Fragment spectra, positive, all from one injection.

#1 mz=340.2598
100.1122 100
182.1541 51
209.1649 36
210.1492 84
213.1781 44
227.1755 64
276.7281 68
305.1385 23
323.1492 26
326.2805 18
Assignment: Ion formula probably C18H34N3O3+. Confidence 0.50. It comes off at 328 s.
Peak formulas, by exact mass: 227.1755 C12H23N2O2+ | 210.1492 C12H20NO2+ | 209.1649 C12H21N2O+ | 182.1541 C11H20NO+ | 100.1122 C6H14N+

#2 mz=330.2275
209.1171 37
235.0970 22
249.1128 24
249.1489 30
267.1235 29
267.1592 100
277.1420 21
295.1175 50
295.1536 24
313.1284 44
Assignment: Ion formula C17H32NO5+; adduct and structure open. This scan alone may not settle the call. Much of the strong signal is not assigned to this ion. It comes off at 321 s.

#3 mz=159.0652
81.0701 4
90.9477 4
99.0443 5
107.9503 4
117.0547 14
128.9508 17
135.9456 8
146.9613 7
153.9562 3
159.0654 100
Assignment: Ion formula probably C7H11O4+. This scan alone may not settle the call. It comes off at 309 s.

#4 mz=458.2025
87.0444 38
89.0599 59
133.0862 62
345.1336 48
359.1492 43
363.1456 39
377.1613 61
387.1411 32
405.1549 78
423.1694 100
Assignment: Likely formula C21H28O10 ([M+NH4]+, ion C21H32NO10+). Confidence 0.96. It comes off at 318 s.
Peak formulas, by exact mass: 405.1549 C21H25O8+ loss of 2 H2O + NH3 | 359.1492 C20H23O6+ loss of CH9NO4 | 345.1336 C19H21O6+ | 133.0862 C6H13O3+ | 89.0599 C4H9O2+ | 87.0444 C4H7O2+

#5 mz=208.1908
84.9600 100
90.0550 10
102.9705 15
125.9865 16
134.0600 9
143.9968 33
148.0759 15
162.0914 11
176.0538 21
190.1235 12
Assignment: Ion formula probably C10H26NO3+. The call may need more than this one scan. Much of the strong signal is not assigned to this ion. It comes off at 301 s.

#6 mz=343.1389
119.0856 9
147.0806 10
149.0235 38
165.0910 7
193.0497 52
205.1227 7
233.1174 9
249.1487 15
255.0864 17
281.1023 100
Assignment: [M+H]+ of C16H22O8; a weak lead is bis[2-(2-hydroxyethoxy)ethyl] benzene-1,4-dicarboxylate, O=C(OCCOCCO)c1ccc(C(=O)OCCOCCO)cc1 or something close to it. Likely class: Benzene and substituted derivatives. Confidence 0.51. It comes off at 321 s.
Structure candidates for C16H22O8 [M+H]+, most likely first: bis[2-(2-hydroxyethoxy)ethyl] benzene-1,4-dicarboxylate, O=C(OCCOCCO)c1ccc(C(=O)OCCOCCO)cc1, p=0.27 | bis[2-(2-hydroxyethoxy)ethyl] benzene-1,3-dicarboxylate, O=C(OCCOCCO)c1cccc(C(=O)OCCOCCO)c1, p=0.06 | none of these, p=0.67
Peak formulas, by exact mass: 281.1023 C14H17O6+ loss of C2H6O2 | 255.0864 C12H15O6+ loss of C4H8O2 | 233.1174 C14H17O3+ | 205.1227 C13H17O2+ | 193.0497 C10H9O4+ | 165.0910 C10H13O2+ | 149.0235 C8H5O3+ | 147.0806 C10H11O+ | 119.0856 C9H11+

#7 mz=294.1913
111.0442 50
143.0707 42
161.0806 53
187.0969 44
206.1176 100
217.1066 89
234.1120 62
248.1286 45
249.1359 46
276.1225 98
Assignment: Ion formula probably C13H28NO6+. This scan alone may not settle the call. It comes off at 301 s.

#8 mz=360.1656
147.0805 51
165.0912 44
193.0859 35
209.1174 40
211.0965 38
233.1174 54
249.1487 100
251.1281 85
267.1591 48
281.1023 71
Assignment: [M+NH4]+ of C16H22O8; a weak lead is bis[2-(2-hydroxyethoxy)ethyl] benzene-1,4-dicarboxylate, O=C(OCCOCCO)c1ccc(C(=O)OCCOCCO)cc1 or something close to it. Likely class: Benzene and substituted derivatives. Confidence 0.51. It comes off at 318 s.
Structure candidates for C16H22O8 [M+NH4]+, most likely first: bis[2-(2-hydroxyethoxy)ethyl] benzene-1,4-dicarboxylate, O=C(OCCOCCO)c1ccc(C(=O)OCCOCCO)cc1, p=0.27 | bis[2-(2-hydroxyethoxy)ethyl] benzene-1,3-dicarboxylate, O=C(OCCOCCO)c1cccc(C(=O)OCCOCCO)c1, p=0.06 | none of these, p=0.67
Peak formulas, by exact mass: 281.1023 C14H17O6+ loss of C2H9NO2 | 267.1591 C15H23O4+ loss of CH3NO4 | 251.1281 C14H19O4+ | 249.1487 C15H21O3+ | 233.1174 C14H17O3+ | 211.0965 C11H15O4+ | 209.1174 C12H17O3+ | 193.0859 C11H13O3+ | 165.0912 C10H13O2+ | 147.0805 C10H11O+

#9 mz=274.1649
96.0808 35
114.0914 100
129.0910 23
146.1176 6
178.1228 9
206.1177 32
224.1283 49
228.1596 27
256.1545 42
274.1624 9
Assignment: [M+H]+ of C13H23NO5; best candidate, uncertain: 6-[(6-methoxy-6-oxohexyl)amino]-6-oxohexanoic acid, COC(=O)CCCCCNC(=O)CCCCC(=O)O. Confidence 0.67. It comes off at 300 s.
Structure candidates for C13H23NO5 [M+H]+, most likely first: 6-[(6-methoxy-6-oxohexyl)amino]-6-oxohexanoic acid, COC(=O)CCCCCNC(=O)CCCCC(=O)O, p=0.67 | none of these, p=0.33
Peak formulas, by exact mass: 274.1624 precursor | 256.1545 C13H22NO4+ loss of H2O | 228.1596 C12H22NO3+ loss of CH2O2 | 224.1283 C12H18NO3+ loss of CH6O2 | 206.1177 C12H16NO2+ loss of CH8O3 | 178.1228 C11H16NO+ loss of C2H8O4 | 146.1176 C7H16NO2+ | 129.0910 C7H13O2+ | 114.0914 C6H12NO+ | 96.0808 C6H10N+

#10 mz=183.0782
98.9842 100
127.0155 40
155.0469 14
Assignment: [M+H]+ of C6H15O4P; probably Triethyl phosphate, CCOP(=O)(OCC)OCC or a near isomer. Likely class: Organic phosphoric acids and derivatives. Confidence 0.76. It comes off at 330 s.
Structure candidates for C6H15O4P [M+H]+, most likely first: Triethyl phosphate, CCOP(=O)(OCC)OCC, p=0.49 | none of these, p=0.51
Peak formulas, by exact mass: 155.0469 C4H12O4P+ loss of C2H4 | 127.0155 C2H8O4P+ loss of C4H8 | 98.9842 H4O4P+ loss of C6H12

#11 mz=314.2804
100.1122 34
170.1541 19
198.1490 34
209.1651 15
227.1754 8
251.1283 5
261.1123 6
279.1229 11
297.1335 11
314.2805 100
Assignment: Likely formula C17H35N3O2 ([M+H]+, ion C17H36N3O2+). Confidence 0.87. It comes off at 274 s.
Structure candidates for C17H35N3O2 [M+H]+, most likely first: CCCCCNC(=O)CCCCC(=O)NCCCCCCN (in silico), p=0.16 | none of these, p=0.84
Peak formulas, by exact mass: 314.2805 precursor | 227.1754 C12H23N2O2+ loss of C5H13N | 198.1490 C11H20NO2+ | 170.1541 C10H20NO+ | 100.1122 C6H14N+

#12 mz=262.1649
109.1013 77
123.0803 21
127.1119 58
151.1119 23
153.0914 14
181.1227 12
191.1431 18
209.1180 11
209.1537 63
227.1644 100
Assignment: Likely formula C12H20O5 ([M+NH4]+, ion C12H24NO5+). This scan alone may not settle the call. Confidence 0.84. It comes off at 290 s.
Peak formulas, by exact mass: 209.1180 C12H17O3+ loss of 2 H2O + NH3 | 181.1227 C11H17O2+ loss of CH7NO3 | 153.0914 C9H13O2+ | 151.1119 C10H15O+ | 127.1119 C8H15O+ | 123.0803 C8H11O+ | 109.1013 C8H13+

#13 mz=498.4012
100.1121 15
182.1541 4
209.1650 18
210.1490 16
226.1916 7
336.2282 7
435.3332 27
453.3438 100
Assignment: Neutral losses: C2H7N to 453.3438. Fragments with one fitting formula: 100.1121 C6H14N+. Formula: undetermined. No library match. It comes off at 283 s.

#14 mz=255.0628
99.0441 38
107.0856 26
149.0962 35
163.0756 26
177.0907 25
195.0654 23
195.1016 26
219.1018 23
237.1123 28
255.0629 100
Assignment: Fragments with one fitting formula: 99.0441 C5H7O2+. Formula: undetermined. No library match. It comes off at 285 s.

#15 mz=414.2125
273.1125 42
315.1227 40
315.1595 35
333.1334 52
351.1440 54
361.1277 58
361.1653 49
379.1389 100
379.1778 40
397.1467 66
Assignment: Likely formula C20H28O8 ([M+NH4]+, ion C20H32NO8+). Confidence 0.96. It comes off at 314 s.
Peak formulas, by exact mass: 361.1653 C20H25O6+ loss of 2 H2O + NH3 | 351.1440 C18H23O7+ loss of C2H9NO | 333.1334 C18H21O6+ loss of C2H11NO2 | 315.1595 C19H23O4+ loss of CH9NO4 | 315.1227 C18H19O5+ loss of C2H13NO3

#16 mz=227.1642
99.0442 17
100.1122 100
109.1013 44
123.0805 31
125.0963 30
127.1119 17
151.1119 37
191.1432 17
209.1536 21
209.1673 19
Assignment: Likely formula C13H22O3 ([M+H]+, ion C13H23O3+). Confidence 0.86. It comes off at 297 s.
Structure candidates for C13H22O3 [M+H]+, most likely first: 6,6-dimethyl-2,5,10-undecanetrione, CC(=O)CCCC(C)(C)C(=O)CCC(C)=O, p=0.19 | none of these, p=0.81
Peak formulas, by exact mass: 209.1536 C13H21O2+ loss of H2O | 191.1432 C13H19O+ loss of 2 H2O | 151.1119 C10H15O+ loss of C3H8O2 | 127.1119 C8H15O+ | 125.0963 C8H13O+ | 123.0805 C8H11O+ | 109.1013 C8H13+ | 99.0442 C5H7O2+

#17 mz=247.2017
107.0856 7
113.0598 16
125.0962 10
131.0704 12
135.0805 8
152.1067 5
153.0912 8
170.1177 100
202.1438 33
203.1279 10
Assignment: Ion formula probably C12H27N2O3+. Confidence 0.63. It comes off at 341 s.
Peak formulas, by exact mass: 202.1438 C10H20NO3+ loss of C2H7N | 170.1177 C9H16NO2+ loss of C3H11NO | 152.1067 C9H14NO+ loss of C3H13NO2 | 135.0805 C9H11O+ | 131.0704 C6H11O3+ | 125.0962 C8H13O+ | 113.0598 C6H9O2+ | 107.0856 C8H11+

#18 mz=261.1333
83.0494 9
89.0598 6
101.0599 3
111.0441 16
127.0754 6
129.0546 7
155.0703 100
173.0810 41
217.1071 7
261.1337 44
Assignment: Likely magnesium adduct ion: MgC12H19N3O2+. Confidence 0.65. It comes off at 308 s.

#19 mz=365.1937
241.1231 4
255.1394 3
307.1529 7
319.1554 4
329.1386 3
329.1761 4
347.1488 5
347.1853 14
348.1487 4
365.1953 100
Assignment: Ion formula probably C18H30NaO6+. Confidence 0.59. It comes off at 338 s.
Peak formulas, by exact mass: 365.1953 precursor | 307.1529 C15H24NaO5+ loss of C3H6O | 241.1231 C16H17O2+

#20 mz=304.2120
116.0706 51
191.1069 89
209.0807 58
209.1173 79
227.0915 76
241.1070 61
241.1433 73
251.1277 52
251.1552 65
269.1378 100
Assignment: Ion formula probably C15H30NO5+. Another ion of the same compound would help confirm this. It comes off at 333 s.

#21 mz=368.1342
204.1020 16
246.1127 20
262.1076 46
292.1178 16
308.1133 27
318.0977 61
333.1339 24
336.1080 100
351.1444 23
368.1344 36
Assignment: Likely formula C17H21NO8 ([M+H]+, ion C17H22NO8+). Confidence 0.87. It comes off at 309 s.
Peak formulas, by exact mass: 368.1344 precursor | 336.1080 C16H18NO7+ loss of CH4O | 318.0977 C16H16NO6+ loss of CH6O2 | 308.1133 C15H18NO6+ loss of C2H4O2 | 292.1178 C15H18NO5+ loss of C2H4O3 | 262.1076 C14H16NO4+ | 246.1127 C14H16NO3+ | 204.1020 C12H14NO2+

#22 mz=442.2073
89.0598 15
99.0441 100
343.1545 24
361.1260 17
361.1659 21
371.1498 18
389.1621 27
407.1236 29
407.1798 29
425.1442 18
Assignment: Likely formula C21H28O9 ([M+NH4]+, ion C21H32NO9+). This scan alone may not settle the call. Confidence 0.92. It comes off at 313 s.
Peak formulas, by exact mass: 371.1498 C21H23O6+ loss of H9NO3 | 361.1659 C20H25O6+ loss of CH7NO3 | 343.1545 C20H23O5+ loss of CH9NO4 | 99.0441 C5H7O2+ | 89.0598 C4H9O2+

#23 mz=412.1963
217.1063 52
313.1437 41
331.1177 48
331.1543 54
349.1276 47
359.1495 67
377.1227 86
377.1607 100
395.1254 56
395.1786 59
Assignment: Ion formula C20H30NO8+; adduct and structure open. This scan alone may not settle the call. Confidence 0.95. It comes off at 298 s.
Peak formulas, by exact mass: 377.1607 C20H25O7+ loss of H2O + NH3 | 359.1495 C20H23O6+ loss of 2 H2O + NH3 | 349.1276 C18H21O7+ loss of C2H9NO | 331.1543 C19H23O5+ loss of CH7NO3 | 331.1177 C18H19O6+ loss of C2H11NO2 | 313.1437 C19H21O4+ loss of CH9NO4 | 217.1063 C10H17O5+

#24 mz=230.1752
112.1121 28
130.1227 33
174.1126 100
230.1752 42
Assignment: Likely Icaridin, CCC(C)OC(=O)N1CCCCC1CCO (C12H23NO3, [M+H]+). Likely class: Piperidines. Confidence 0.81. It comes off at 290 s.
Structure candidates for C12H23NO3 [M+H]+, most likely first: Icaridin, CCC(C)OC(=O)N1CCCCC1CCO, p=0.81 | none of these, p=0.19
Peak formulas, by exact mass: 230.1752 precursor | 174.1126 C8H16NO3+ from *OC(=O)N1CCCCC1CCO | 130.1227 C7H16NO+ from *N1CCCCC1CCO | 112.1121 C7H14N+

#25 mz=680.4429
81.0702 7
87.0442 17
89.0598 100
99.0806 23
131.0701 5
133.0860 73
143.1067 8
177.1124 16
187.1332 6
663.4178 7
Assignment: [M+NH4]+ of C30H62O15; a weak lead is OCCOCCOCCOCCOCCOCCOCCCCOCCOCCOCCOCCOCCOCCOCCO or something close to it. Likely class: Organooxygen compounds. Confidence 0.52. It comes off at 340 s.
Structure candidates for C30H62O15 [M+NH4]+, most likely first: CCOCCOCCOCCOCCOCCOCCOCCOCCOCCOCCOCCOCCOCCOCCO, p=0.30 | OCCOCCOCCOCCOCCOCCOCCCCOCCOCCOCCOCCOCCOCCOCCO, p=0.17 | none of these, p=0.53
Peak formulas, by exact mass: 663.4178 C30H63O15+ loss of NH3 | 187.1332 C10H19O3+ | 177.1124 C8H17O4+ | 143.1067 C8H15O2+ | 133.0860 C6H13O3+ | 131.0701 C6H11O3+ | 99.0806 C6H11O+ | 89.0598 C4H9O2+ | 87.0442 C4H7O2+ | 81.0702 C6H9+

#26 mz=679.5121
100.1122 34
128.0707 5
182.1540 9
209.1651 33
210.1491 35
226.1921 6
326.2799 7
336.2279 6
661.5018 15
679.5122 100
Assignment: [M+H]+ of C36H66N6O6; a weak lead is O=C1CCCCC(=O)NCCCCCCNC(=O)CCCCC(=O)NCCCCCCNC(=O)CCCCC(=O)NCCCCCCN1 or something close to it. Likely class: Lactams. Confidence 0.51. It comes off at 328 s.
Structure candidates for C36H66N6O6 [M+H]+, most likely first: O=C1CCCCC(=O)NCCCCCCNC(=O)CCCCC(=O)NCCCCCCNC(=O)CCCCC(=O)NCCCCCCN1, p=0.35 | none of these, p=0.65
Peak formulas, by exact mass: 679.5122 precursor | 661.5018 C36H65N6O5+ loss of H2O | 336.2279 C18H30N3O3+ | 326.2799 C18H36N3O2+ | 226.1921 C12H24N3O+ | 210.1491 C12H20NO2+ | 209.1651 C12H21N2O+ | 182.1540 C11H20NO+ | 128.0707 C6H10NO2+ | 100.1122 C6H14N+

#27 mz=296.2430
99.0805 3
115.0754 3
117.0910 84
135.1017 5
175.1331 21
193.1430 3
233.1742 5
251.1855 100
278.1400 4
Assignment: [M+NH4]+ of C14H30O5; best candidate, uncertain: CCOCC(C)OCC(C)OCC(C)OCC(C)O. Likely class: Organooxygen compounds. Confidence 0.62. It comes off at 280 s.
Structure candidates for C14H30O5 [M+NH4]+, most likely first: CCOCC(C)OCC(C)OCC(C)OCC(C)O, p=0.62 | 2-[2-[2-(2-ethoxypropoxy)propoxy]propoxy]propan-1-ol, CCOC(C)COC(C)COC(C)COC(C)CO, p=0.06 | none of these, p=0.32
Peak formulas, by exact mass: 251.1855 C12H27O5+ loss of C2H7N | 233.1742 C12H25O4+ loss of C2H9NO | 135.1017 C6H15O3+ | 117.0910 C6H13O2+

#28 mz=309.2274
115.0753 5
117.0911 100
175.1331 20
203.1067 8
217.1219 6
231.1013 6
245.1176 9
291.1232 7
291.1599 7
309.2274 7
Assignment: Likely formula C15H32O6 ([M+H]+, ion C15H33O6+). Confidence 0.78. It comes off at 328 s.
Structure candidates for C15H32O6 [M+H]+, most likely first: PPG (5), CC(O)COC(C)COC(C)COC(C)COC(C)CO, p=0.21 | CC(O)COC(C)COCC(C)OCC(C)OCC(C)O, p=0.07 | CC(O)COCC(C)OC(C)COCC(C)OC(C)CO, p=0.03 | none of these, p=0.69
Peak formulas, by exact mass: 309.2274 precursor | 175.1331 C9H19O3+ | 117.0911 C6H13O2+ | 115.0753 C6H11O2+

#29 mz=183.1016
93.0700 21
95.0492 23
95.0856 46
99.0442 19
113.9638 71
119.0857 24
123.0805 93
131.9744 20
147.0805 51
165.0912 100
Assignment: Likely formula C10H14O3 ([M+H]+, ion C10H15O3+). Confidence 0.80. It comes off at 321 s.
Peak formulas, by exact mass: 165.0912 C10H13O2+ loss of H2O | 147.0805 C10H11O+ loss of 2 H2O | 123.0805 C8H11O+ loss of C2H4O2 | 119.0857 C9H11+ loss of CH2O2 + H2O | 99.0442 C5H7O2+ loss of C5H8O | 95.0856 C7H11+ loss of C3H4O3 | 95.0492 C6H7O+ loss of C4H8O2 | 93.0700 C7H9+ loss of C3H6O3

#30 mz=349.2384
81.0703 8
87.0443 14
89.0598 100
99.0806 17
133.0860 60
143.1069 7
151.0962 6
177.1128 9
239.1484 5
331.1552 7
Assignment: Ion formula probably C21H33O4+. Confidence 0.71. It comes off at 341 s.
Peak formulas, by exact mass: 151.0962 C6H15O4+ | 143.1069 C8H15O2+ | 99.0806 C6H11O+ | 87.0443 C4H7O2+ | 81.0703 C6H9+

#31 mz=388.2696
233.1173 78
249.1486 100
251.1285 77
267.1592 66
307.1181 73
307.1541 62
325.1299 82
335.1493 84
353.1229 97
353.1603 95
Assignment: Ion formula probably C20H38NO6+. This scan alone may not settle the call. Much of the strong signal is not assigned to this ion. It comes off at 318 s.

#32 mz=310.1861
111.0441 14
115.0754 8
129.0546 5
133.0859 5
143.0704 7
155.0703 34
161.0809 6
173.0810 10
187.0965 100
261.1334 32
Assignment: Likely formula C13H24O7 ([M+NH4]+, ion C13H28NO7+). Much of the strong signal is not assigned to this ion. It comes off at 315 s.

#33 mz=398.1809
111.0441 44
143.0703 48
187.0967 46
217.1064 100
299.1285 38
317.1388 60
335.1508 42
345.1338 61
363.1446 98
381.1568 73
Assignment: Likely formula C19H24O8 ([M+NH4]+, ion C19H28NO8+). This scan alone may not settle the call. Confidence 0.87. It comes off at 279 s.
Peak formulas, by exact mass: 363.1446 C19H23O7+ loss of H2O + NH3 | 345.1338 C19H21O6+ loss of 2 H2O + NH3 | 317.1388 C18H21O5+ loss of CH7NO3 | 299.1285 C18H19O4+ loss of CH9NO4 | 217.1064 C10H17O5+ | 187.0967 C9H15O4+ | 143.0703 C7H11O3+ | 111.0441 C6H7O2+

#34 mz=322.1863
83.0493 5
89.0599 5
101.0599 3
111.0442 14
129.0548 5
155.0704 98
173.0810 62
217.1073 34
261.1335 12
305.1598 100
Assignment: [M+NH4]+ of C14H24O7; best candidate, uncertain: 1,4,7,10,13-pentaoxacyclononadecane-14,19-dione, O=C1CCCCC(=O)OCCOCCOCCOCCO1. Confidence 0.53. It comes off at 334 s.
Structure candidates for C14H24O7 [M+NH4]+, most likely first: 1,4,7,10,13-pentaoxacyclononadecane-14,19-dione, O=C1CCCCC(=O)OCCOCCOCCOCCO1, p=0.53 | none of these, p=0.47
Peak formulas, by exact mass: 305.1598 C14H25O7+ loss of NH3 | 261.1335 C12H21O6+ loss of C2H7NO | 217.1073 C10H17O5+ | 173.0810 C8H13O4+ | 155.0704 C8H11O3+ | 129.0548 C6H9O3+ | 111.0442 C6H7O2+ | 89.0599 C4H9O2+ | 83.0493 C5H7O+

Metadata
Source given for the study: environmental samples
Instrument: Q Exactive
This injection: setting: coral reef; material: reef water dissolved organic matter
Dataset: Moorea2021 Diel PearlJam Recharge
Tags: Coral reefs, DOM
